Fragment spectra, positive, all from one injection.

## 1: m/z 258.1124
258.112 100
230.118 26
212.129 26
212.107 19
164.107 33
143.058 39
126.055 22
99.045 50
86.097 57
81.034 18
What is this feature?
Tentative formulas, best first: C15H16NO3+ 0.94. If right, neutral C15H15NO3, [M+H]+. Assuming C15H16NO3+: peaks explained: 230.118 C14H16NO2+, 126.055 C6H8NO2+, 99.045 C5H7O2+, 81.034 C5H5O+. Precursor loses CO to 230.118. RT = 11.3 min

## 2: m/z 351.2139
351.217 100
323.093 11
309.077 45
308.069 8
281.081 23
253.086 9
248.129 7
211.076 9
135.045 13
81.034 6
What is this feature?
Ion formula probably C18H32NaO5+. This ion alone may not settle the call. RT = 11.3 min

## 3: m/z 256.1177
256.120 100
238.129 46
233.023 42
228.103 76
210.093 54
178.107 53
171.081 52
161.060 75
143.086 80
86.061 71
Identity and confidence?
Ion formula probably C12H18NO5+. This ion alone may not settle the call. RT = 11.3 min

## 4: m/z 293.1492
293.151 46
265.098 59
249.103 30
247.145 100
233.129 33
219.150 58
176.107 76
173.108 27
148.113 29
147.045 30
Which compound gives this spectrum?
Likely formula C15H20N2O4 ([M+H]+, ion C15H21N2O4+). RT = 11.3 min.
Peaks:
- 147.045 C9H7O2+
- 148.113 C10H14N+
- 173.108 C11H13N2+
- 176.107 C11H14NO+
- 219.150 C13H19N2O+ (C2H2O3 lost)
- 233.129 C13H17N2O2+ (C2H4O2 lost)
- 247.145 C14H19N2O2+ (CH2O2 lost)
- 293.151 C15H21N2O4+ precursor

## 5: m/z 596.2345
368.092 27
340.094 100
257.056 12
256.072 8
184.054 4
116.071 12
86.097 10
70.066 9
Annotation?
Fragments with one fitting formula: 116.071 C5H10NO2+, 86.097 C5H12N+, 70.066 C4H8N+. RT = 11.3 min

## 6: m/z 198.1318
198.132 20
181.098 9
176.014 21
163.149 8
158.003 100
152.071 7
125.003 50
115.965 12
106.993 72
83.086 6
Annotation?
Fragments with one fitting formula: 83.086 C6H11+. RT = 11.3 min

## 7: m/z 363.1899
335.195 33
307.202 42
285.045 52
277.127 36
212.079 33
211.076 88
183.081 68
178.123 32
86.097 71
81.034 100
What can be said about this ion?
Fragments with one fitting formula: 86.097 C5H12N+, 81.034 C5H5O+. Commonly read as 86.097 (leucine or isoleucine immonium), though other structures fit. RT = 11.3 min

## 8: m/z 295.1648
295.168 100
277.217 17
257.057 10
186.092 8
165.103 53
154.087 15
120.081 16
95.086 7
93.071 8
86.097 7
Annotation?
Fragments with one fitting formula: 165.103 C9H13N2O+, 154.087 C8H12NO2+, 120.081 C8H10N+, 95.086 C7H11+, 93.071 C7H9+, 86.097 C5H12N+. Commonly read as 120.081 (phenylalanine immonium), though other structures fit. RT = 11.3 min

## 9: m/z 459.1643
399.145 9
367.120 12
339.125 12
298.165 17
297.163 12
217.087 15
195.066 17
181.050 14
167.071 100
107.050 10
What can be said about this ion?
Fragments with one fitting formula: 107.050 C7H7O+. RT = 11.3 min

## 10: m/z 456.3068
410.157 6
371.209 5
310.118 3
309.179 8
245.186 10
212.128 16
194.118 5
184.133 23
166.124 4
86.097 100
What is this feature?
Likely formula C23H41N3O6 ([M+H]+, ion C23H42N3O6+). This ion alone may not settle the call. RT = 11.3 min.
Peaks:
- 86.097 C5H12N+
- 166.124 C10H16NO+
- 184.133 C10H18NO2+
- 194.118 C11H16NO2+
- 212.128 C11H18NO3+

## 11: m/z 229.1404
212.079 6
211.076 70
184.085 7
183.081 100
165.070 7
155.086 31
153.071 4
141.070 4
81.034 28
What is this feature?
Not annotated. RT = 11.3 min

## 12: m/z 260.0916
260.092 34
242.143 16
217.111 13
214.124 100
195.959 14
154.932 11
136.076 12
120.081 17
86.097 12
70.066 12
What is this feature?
Ion formula probably C14H14NO4+. RT = 11.3 min

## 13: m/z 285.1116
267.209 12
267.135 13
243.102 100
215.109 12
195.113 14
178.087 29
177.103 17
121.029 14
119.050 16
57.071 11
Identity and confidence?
Likely formula C17H16O4 ([M+H]+, ion C17H17O4+). RT = 11.3 min.
Peaks:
- 57.071 C4H9+
- 119.050 C8H7O+
- 121.029 C7H5O2+
- 243.102 C15H15O3+ (C2H2O lost)

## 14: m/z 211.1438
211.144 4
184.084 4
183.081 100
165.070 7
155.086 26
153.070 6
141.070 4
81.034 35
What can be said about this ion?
Likely formula C11H18N2O2 ([M+H]+, ion C11H19N2O2+). Much of the strong signal is not assigned to this ion. RT = 11.4 min

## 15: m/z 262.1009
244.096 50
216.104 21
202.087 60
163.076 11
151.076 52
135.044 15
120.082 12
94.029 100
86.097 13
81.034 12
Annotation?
Fragments with one fitting formula: 120.082 C8H10N+, 94.029 C5H4NO+, 81.034 C5H5O+. RT = 11.4 min

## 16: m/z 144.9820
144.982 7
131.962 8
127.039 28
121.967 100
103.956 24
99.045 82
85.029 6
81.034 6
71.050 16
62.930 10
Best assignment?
Reads as inorganic or metal-containing ion. This scan alone may not settle the call. RT = 11.4 min

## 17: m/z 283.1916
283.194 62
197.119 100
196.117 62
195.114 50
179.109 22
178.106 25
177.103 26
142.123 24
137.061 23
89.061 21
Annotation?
Fragments with one fitting formula: 137.061 C8H9O2+, 89.061 C4H9O2+. Commonly read as 89.061 (polyethylene glycol unit), though other structures fit. RT = 11.4 min

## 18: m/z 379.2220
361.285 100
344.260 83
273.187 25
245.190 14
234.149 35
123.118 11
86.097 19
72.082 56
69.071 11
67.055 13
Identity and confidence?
Fragments with one fitting formula: 123.118 C9H15+, 86.097 C5H12N+, 72.082 C4H10N+, 69.071 C5H9+, 67.055 C5H7+. Commonly read as 86.097 (leucine or isoleucine immonium), though other structures fit. RT = 11.4 min

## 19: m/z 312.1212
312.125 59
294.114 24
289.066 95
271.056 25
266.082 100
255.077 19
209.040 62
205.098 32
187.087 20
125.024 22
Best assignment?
Fragments with one fitting formula: 125.024 C6H5O3+. RT = 11.4 min

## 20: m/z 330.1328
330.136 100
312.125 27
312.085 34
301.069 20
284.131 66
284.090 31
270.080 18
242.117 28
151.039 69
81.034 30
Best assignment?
Precursor loses H2O to 312.125. Fragments with one fitting formula: 81.034 C5H5O+. RT = 11.4 min

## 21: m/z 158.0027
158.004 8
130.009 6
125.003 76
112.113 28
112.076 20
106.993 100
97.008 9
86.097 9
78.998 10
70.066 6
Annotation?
Not annotated. RT = 11.4 min

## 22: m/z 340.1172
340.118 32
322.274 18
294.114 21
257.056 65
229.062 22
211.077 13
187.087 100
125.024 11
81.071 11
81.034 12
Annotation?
Precursor loses CH2O2 to 294.114. Fragments with one fitting formula: 125.024 C6H5O3+, 81.071 C6H9+, 81.034 C5H5O+. RT = 11.4 min

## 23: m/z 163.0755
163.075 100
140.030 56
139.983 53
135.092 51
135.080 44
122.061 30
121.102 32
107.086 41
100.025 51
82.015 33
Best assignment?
Ion formula C10H11O2+; adduct and structure open. RT = 11.4 min

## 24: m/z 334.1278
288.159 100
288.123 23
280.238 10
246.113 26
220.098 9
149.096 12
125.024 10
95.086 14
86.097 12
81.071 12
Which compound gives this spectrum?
Ion formula probably C17H20NO6+. RT = 11.4 min.
Peaks:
- 81.071 C6H9+
- 86.097 C5H12N+
- 95.086 C7H11+
- 125.024 C6H5O3+
- 149.096 C10H13O+
- 220.098 C12H14NO3+
- 246.113 C14H16NO3+ (C3H4O3 lost)
- 288.123 C16H18NO4+ (CH2O2 lost)

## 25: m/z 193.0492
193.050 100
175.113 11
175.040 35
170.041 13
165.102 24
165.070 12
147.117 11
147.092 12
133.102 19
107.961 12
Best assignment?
Ion formula C10H9O4+; adduct and structure open. RT = 11.4 min

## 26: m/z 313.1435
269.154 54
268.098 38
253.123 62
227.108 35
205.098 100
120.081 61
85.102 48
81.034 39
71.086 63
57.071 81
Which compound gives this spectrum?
Precursor loses CO2 to 269.154, C2H4O2 to 253.123. Fragments with one fitting formula: 120.081 C8H10N+, 85.102 C6H13+, 81.034 C5H5O+, 71.086 C5H11+, 57.071 C4H9+. Commonly read as 120.081 (phenylalanine immonium), though other structures fit. RT = 11.4 min

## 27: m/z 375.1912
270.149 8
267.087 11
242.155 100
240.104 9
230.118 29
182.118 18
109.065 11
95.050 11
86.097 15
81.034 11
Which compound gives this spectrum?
Ion formula probably C20H27N2O5+. RT = 11.4 min.
Peaks:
- 81.034 C5H5O+
- 86.097 C5H12N+
- 95.050 C6H7O+
- 109.065 C7H9O+
- 182.118 C10H16NO2+
- 240.104 C15H14NO2+
- 242.155 C16H20NO+
- 270.149 C17H20NO2+

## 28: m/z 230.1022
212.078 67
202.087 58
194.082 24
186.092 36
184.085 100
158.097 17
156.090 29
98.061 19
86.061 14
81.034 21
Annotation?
Ion formula probably C10H16NO5+. This spectrum alone may not be enough to confirm it. RT = 11.4 min

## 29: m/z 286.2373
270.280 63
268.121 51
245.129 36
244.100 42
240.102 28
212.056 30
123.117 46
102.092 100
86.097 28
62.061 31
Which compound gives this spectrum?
Ion formula probably C16H32NO3+. RT = 11.4 min

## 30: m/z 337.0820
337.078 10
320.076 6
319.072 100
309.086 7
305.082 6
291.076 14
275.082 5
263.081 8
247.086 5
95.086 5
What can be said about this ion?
Precursor loses H2O to 319.072. Fragments with one fitting formula: 95.086 C7H11+. RT = 11.4 min

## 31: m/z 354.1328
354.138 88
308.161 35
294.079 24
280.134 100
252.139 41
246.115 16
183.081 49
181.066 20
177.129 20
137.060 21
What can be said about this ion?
Tentative formulas, best first: C20H20NO5+ 0.37; C12H24N3O7S+ 0.11. Precursor loses C2H2O3 to 280.134. RT = 11.4 min

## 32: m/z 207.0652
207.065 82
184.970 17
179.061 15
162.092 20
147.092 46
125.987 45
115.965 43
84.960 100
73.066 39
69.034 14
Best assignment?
Ion formula probably C11H11O4+. Much of the strong signal is not assigned to this ion. RT = 11.4 min

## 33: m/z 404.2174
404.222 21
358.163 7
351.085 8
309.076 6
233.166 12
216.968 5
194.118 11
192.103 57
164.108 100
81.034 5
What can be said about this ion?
Tentative formulas, best first: C21H30N3O5+ 0.57. If right, neutral C21H29N3O5, [M+H]+. Assuming C21H30N3O5+: main product ions: 233.166 C14H21N2O+, 194.118 C11H16NO2+, 192.103 C11H14NO2+, 164.108 C10H14NO+, 81.034 C5H5O+. RT = 11.4 min

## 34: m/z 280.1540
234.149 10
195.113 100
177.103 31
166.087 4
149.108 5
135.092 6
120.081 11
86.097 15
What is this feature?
Ion formula probably C15H22NO4+. This scan alone may not settle the call. Much of the strong signal is not assigned to this ion. RT = 11.4 min

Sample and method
Source given for the study: cereal vinegar sediment (food)
MS platform: Q Exactive HF-X
Preparation in this study: 100 mg sediment extracted with 80% methanol containing 2-chlorophenylalanine, bead grinding, ultrasonication, centrifugation, 0.22 um filtration. Vanquish UHPLC, HSS T3 column, Q Exactive HF-X, positive mode, DDA HCD.
Run details: extract: 80% methanol; method: positive mode, HSS T3, Q Exactive HF-X; material: cereal vinegar sediment
Data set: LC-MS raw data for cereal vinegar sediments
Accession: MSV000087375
